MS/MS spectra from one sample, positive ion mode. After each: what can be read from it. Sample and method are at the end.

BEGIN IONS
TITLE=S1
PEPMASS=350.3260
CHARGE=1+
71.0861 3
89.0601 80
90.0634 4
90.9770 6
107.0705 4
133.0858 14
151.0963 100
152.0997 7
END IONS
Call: [M+NH4]+ of C19H40O4; a weak lead is 2-[2-(2-tridecoxyethoxy)ethoxy]ethanol, CCCCCCCCCCCCCOCCOCCOCCO or something close to it. Likely class: Organooxygen compounds. RT = 6.2 min.
Ranked candidates for C19H40O4 [M+NH4]+: 2-[2-(2-tridecoxyethoxy)ethoxy]ethanol, CCCCCCCCCCCCCOCCOCCOCCO, p=0.50; 2-[2-(2-tridecan-2-yloxyethoxy)ethoxy]ethanol, CCCCCCCCCCCC(C)OCCOCCOCCO, p=0.09; other, p=0.41
Peak formulas, by exact mass: 107.0705 C4H11O3+; 151.0963 C6H15O4+

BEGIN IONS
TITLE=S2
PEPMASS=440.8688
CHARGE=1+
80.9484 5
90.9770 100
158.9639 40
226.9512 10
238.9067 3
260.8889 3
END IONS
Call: Reads as inorganic or metal-containing ion. RT = 6.3 min

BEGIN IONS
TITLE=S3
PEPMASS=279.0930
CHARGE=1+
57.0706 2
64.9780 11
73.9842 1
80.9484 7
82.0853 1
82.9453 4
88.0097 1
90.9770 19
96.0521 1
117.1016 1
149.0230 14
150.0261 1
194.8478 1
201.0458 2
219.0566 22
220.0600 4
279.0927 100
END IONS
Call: The ion is C18H16OP+. This scan alone may not settle the call. RT = 6.2 min

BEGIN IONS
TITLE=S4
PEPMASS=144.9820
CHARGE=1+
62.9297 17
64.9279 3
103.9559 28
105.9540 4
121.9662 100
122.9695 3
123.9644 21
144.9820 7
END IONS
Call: Reads as inorganic or metal-containing ion. RT = 6.3 min

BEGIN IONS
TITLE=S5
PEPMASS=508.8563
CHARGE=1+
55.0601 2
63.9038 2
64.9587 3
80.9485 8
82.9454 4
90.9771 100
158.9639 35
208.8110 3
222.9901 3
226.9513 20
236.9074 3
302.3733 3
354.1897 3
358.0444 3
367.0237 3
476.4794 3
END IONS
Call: Reads as inorganic or metal-containing ion. RT = 6.2 min

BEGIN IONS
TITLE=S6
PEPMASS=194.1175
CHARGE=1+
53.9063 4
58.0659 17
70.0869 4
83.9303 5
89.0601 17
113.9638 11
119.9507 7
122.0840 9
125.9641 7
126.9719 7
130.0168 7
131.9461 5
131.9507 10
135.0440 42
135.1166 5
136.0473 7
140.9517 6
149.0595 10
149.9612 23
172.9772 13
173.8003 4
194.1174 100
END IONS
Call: The ion is C11H16NO2+. This scan alone may not settle the call. RT = 6.3 min

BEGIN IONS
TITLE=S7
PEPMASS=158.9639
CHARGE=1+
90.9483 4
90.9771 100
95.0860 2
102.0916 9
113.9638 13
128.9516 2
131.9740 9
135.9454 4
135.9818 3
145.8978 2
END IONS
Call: Reads as inorganic or metal-containing ion. RT = 6.2 min

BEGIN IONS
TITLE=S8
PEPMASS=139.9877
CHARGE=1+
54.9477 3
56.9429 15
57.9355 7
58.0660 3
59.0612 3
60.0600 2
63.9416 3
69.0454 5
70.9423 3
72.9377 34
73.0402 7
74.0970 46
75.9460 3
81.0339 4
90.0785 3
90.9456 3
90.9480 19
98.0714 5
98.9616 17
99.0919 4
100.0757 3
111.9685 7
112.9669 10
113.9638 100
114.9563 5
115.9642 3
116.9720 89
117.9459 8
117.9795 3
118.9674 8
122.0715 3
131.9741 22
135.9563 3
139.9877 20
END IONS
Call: Reads as inorganic or metal-containing ion. RT = 6.2 min

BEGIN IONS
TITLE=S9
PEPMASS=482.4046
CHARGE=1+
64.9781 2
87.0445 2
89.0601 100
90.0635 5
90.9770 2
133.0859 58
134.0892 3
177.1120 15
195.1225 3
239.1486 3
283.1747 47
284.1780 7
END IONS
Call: C25H56NO7+; most likely C25H52O7 as [M+NH4]+. No structure assigned. Likely class: Organooxygen compounds. RT = 6.2 min.
Ranked candidates for C25H52O7 [M+NH4]+: CCCCCCCCCCCCCOCCOCCOCCOCCOCCOCCO, p=0.27; CCCCCCCCCCCC(C)OCCOCCOCCOCCOCCOCCO (in silico), p=0.08; other, p=0.65
Peak formulas, by exact mass: 283.1747 C12H27O7+

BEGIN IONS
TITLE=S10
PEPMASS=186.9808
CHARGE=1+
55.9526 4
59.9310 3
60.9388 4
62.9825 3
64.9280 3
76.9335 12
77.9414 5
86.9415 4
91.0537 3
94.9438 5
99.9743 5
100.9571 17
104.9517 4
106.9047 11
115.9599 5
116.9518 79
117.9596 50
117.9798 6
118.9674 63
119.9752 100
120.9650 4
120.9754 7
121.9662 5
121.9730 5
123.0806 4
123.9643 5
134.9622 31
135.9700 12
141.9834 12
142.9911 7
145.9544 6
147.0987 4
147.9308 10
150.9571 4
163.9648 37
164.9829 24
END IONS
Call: Reads as inorganic or metal-containing ion. RT = 6.3 min

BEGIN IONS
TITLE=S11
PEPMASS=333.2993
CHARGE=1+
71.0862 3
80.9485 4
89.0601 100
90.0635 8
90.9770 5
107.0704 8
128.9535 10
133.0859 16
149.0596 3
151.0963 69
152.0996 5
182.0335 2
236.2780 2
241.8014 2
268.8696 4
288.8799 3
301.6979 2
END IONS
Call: Likely 2-[2-(2-tridecoxyethoxy)ethoxy]ethanol, CCCCCCCCCCCCCOCCOCCOCCO or a close isomer (C19H40O4, [M+H]+). Likely class: Organooxygen compounds. RT = 6.3 min.
Ranked candidates for C19H40O4 [M+H]+: 2-[2-(2-tridecoxyethoxy)ethoxy]ethanol, CCCCCCCCCCCCCOCCOCCOCCO, p=0.70; other, p=0.30
Peak formulas, by exact mass: 107.0704 C4H11O3+; 151.0963 C6H15O4+

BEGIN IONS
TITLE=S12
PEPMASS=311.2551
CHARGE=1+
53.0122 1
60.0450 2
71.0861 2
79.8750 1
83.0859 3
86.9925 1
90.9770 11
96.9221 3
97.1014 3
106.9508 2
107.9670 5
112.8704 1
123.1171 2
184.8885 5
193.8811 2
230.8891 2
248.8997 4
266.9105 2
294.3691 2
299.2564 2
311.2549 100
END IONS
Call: The ion is C17H36NaO3+. Another ion of the same compound would help confirm this. RT = 6.3 min

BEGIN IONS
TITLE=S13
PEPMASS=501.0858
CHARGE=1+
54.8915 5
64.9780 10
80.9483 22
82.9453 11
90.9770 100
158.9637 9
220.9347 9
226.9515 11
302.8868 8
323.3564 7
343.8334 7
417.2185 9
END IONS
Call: Ion formula probably C23H21F3KN2O3S+. Another ion of the same compound would help confirm this. RT = 6.3 min.
Peak formulas, by exact mass: 64.9780 C2H2K+

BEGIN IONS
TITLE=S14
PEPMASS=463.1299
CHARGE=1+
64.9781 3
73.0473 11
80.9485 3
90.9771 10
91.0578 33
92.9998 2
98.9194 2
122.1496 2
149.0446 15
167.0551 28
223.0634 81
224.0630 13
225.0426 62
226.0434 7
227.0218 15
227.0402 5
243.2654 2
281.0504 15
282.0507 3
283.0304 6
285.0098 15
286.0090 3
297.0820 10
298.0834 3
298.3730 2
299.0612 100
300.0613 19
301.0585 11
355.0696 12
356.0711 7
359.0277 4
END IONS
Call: Low-mass fragments fit 149.0446 C5H9O5+. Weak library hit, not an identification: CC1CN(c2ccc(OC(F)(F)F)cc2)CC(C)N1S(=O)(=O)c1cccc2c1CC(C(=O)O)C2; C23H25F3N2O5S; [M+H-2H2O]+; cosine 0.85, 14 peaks. RT = 6.3 min

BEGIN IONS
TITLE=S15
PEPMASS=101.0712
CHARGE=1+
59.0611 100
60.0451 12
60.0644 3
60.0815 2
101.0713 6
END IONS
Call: C4H9N2O+; most likely C4H8N2O as [M+H]+. No structure assigned. Likely class: Carboxylic acids and derivatives. RT = 6.3 min.
Ranked candidates for C4H8N2O [M+H]+: N-(1-aminoethylidene)acetamide, CC(=O)N=C(C)N, p=0.20; N-(methyliminomethyl)acetamide, CN=CNC(C)=O, p=0.05; other, p=0.75
Peak formulas, by exact mass: 59.0611 C2H7N2+; 60.0451 C2H6NO+; 101.0713 precursor

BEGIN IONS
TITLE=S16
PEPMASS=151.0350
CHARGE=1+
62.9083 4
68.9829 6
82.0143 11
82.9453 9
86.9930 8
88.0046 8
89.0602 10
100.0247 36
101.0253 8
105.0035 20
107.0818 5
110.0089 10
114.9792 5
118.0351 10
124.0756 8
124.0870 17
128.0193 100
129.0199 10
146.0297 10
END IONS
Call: Probably not a sample metabolite as such: magnesium adduct ion, MgC5H7N2O2+. This scan alone may not settle the call. RT = 6.2 min

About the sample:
MS platform: Q Exactive
Study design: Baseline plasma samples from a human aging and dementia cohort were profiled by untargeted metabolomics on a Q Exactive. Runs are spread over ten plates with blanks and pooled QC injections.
Sample: run type: blank
Dataset: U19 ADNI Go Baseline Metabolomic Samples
Keywords: plasma
